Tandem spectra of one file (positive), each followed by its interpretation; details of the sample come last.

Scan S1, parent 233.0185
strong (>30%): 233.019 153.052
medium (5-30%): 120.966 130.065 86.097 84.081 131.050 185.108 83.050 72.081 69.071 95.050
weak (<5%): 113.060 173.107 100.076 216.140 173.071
Neutral losses: HPO3 to 153.052. Retention 7.2 min.

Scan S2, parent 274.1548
strong (>30%): 114.092 [C6H12NO+ loss of C9H8N2O] 274.155 [C15H20N3O2+ (precursor)] 72.081 [C4H10N+]
medium (5-30%): 215.118 [C13H15N2O+ loss of C2H5NO] 70.066 [C4H8N+] 161.071 [C9H9N2O+ loss of C6H11NO] 130.065 [C9H8N+ loss of C6H12N2O2] 72.045 [C3H6NO+]
Best ion formula, uncertain: C15H20N3O2+. Retention 7.2 min.

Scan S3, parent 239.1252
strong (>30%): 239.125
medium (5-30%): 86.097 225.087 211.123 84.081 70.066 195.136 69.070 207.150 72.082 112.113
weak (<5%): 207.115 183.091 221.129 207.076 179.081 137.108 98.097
Neutral losses: CO2 to 195.136. Low-mass fragments fit 137.108 C8H13N2+, 98.097 C6H12N+, 72.082 C4H10N+, 70.066 C4H8N+, 69.070 C5H9+. Retention 7.2 min.

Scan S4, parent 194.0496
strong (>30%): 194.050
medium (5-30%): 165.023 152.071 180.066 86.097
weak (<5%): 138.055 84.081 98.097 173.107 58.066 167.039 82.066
Low-mass fragments fit 98.097 C6H12N+, 86.097 C5H12N+, 84.081 C5H10N+, 82.066 C5H8N+. Retention 7.3 min.

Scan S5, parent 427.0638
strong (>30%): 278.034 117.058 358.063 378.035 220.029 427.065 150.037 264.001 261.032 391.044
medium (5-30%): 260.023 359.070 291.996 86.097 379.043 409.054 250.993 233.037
Neutral losses: 2 H2O to 391.044. Low-mass fragments fit 86.097 C5H12N+. Retention 7.3 min.

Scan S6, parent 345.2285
strong (>30%): 100.076 [C5H10NO+] 229.134 [C14H17N2O+ loss of C5H12N2O] 313.093 345.230 [C19H29N4O2+ (precursor)] 285.098 260.119
medium (5-30%): 288.098 86.097 [C5H12N+] 85.065 [C5H9O+] 243.088 187.087 [C11H11N2O+ loss of C8H18N2O] 70.066 [C4H8N+] 216.078 [C11H10N3O2+ loss of C8H19N]
weak (<5%): 228.144 327.172 246.162 [C14H20N3O+ loss of C5H9NO] 227.140 84.082 [C5H10N+]
Best ion formula, uncertain: C19H29N4O2+. Retention 7.3 min.

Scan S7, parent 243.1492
strong (>30%): 70.066 [C4H8N+ loss of C11H11NO] 120.081 [C8H10N+ loss of C7H9NO]
medium (5-30%): 217.134 [C13H17N2O+ loss of C2H2] 169.097 86.097 [C5H12N+ loss of C10H7NO] 154.074
weak (<5%): 120.045 [C7H6NO+ loss of C8H13N]
C15H19N2O+; most likely C15H18N2O as [M+H]+. No structure assigned. Retention 7.3 min.

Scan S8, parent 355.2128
strong (>30%): 355.213 [C20H27N4O2+ (precursor)]
medium (5-30%): 157.134 [C8H17N2O+ loss of C12H10N2O] 86.097 [C5H12N+] 242.130 [C14H16N3O+ loss of C6H11NO] 84.082 [C5H10N+] 100.076 [C5H10NO+] 70.066 [C4H8N+]
weak (<5%): 98.097 [C6H12N+] 114.092 [C6H12NO+] 207.077 72.082 [C4H10N+] 91.058 156.103 [C8H14NO2+ loss of C12H13N3] 62.904
Best ion formula, uncertain: C20H27N4O2+. Retention 7.3 min.

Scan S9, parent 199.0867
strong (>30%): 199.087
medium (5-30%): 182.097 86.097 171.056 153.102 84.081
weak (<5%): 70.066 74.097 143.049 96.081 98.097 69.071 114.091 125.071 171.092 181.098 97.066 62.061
Ion formula C12H11N2O+; adduct and structure open. Another ion of the same compound would help confirm this. Retention 7.3 min.

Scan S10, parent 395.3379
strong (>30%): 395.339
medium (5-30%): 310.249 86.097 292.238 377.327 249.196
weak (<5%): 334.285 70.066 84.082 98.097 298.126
C22H43N4O2+; most likely C22H42N4O2 as [M+H]+. No structure assigned. Retention 7.3 min.

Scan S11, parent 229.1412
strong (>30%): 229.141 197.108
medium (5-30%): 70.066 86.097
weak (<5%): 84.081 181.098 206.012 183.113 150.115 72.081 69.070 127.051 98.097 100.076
Low-mass fragments fit 86.097 C5H12N+, 84.081 C5H10N+, 72.081 C4H10N+, 70.066 C4H8N+. Retention 7.3 min.

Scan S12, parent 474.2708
strong (>30%): 169.134 [C9H17N2O+] 297.192 112.076 [C6H10NO+] 198.160 [C10H20N3O+] 279.182 70.066 [C4H8N+]
medium (5-30%): 188.176 [C9H22N3O+] 357.213 255.182 [C12H23N4O2+] 167.082 [C8H11N2O2+] 171.149 [C9H19N2O+] 251.187 114.092 [C6H12NO+] 227.103 [C10H15N2O4+] 280.191 157.134 [C8H17N2O+]
weak (<5%): 281.197 200.176 [C10H22N3O+]
Best ion formula, uncertain: C24H36N5O5+. Retention 7.4 min.

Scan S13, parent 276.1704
strong (>30%): 120.045 [C7H6NO+ loss of C8H16N2O]
medium (5-30%): 276.171 [C15H22N3O2+ (precursor)] 217.134 [C13H17N2O+ loss of C2H5NO] 234.160 [C13H20N3O+ loss of C2H2O] 132.045 [C8H6NO+ loss of C7H16N2O] 98.097 [C6H12N+ loss of C9H10N2O2]
Best ion formula, uncertain: C15H22N3O2+. Retention 7.4 min.

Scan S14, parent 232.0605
strong (>30%): 190.050 [C10H8NO3+ loss of C2H2O] 218.045 [C11H8NO4+ loss of CH2]
medium (5-30%): 232.061 [C12H10NO4+ (precursor)] 86.097
weak (<5%): 121.065
Best ion formula, uncertain: C12H10NO4+. Retention 7.4 min.

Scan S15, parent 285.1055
strong (>30%): 285.106 [C10H18N2NaO6+ (precursor)]
medium (5-30%): 86.097 [C5H12N+ loss of C5H6NNaO6] 267.243
weak (<5%): 250.217 267.114 103.123 [C5H15N2+ loss of C5H3NaO6] 123.117 [C9H15+ loss of CH3N2NaO6] 116.071 [C5H10NO2+ loss of C5H8NNaO4] 129.103 [C6H13N2O+ loss of C4H5NaO5] 137.107 [C8H13N2+ loss of C2H5NaO6] 69.071 [C5H9+] 147.117 112.076 [C6H10NO+ loss of C4H8NNaO5] 84.081 [C5H10N+] 165.127 81.070 [C6H9+] 72.081 [C4H10N+] 142.087 [C7H12NO2+ loss of C3H6NNaO4]
Best ion formula, uncertain: C10H18N2NaO6+. Another ion of the same compound would help confirm this. Retention 7.4 min.

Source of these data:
Source: Caenorhabditis elegans
Mass spectrometer: Q Exactive HF
Method: MS2 acquisition: top5
Material: spent medium (exo-metabolome)
Genotype: glo-1 null mutant
Project: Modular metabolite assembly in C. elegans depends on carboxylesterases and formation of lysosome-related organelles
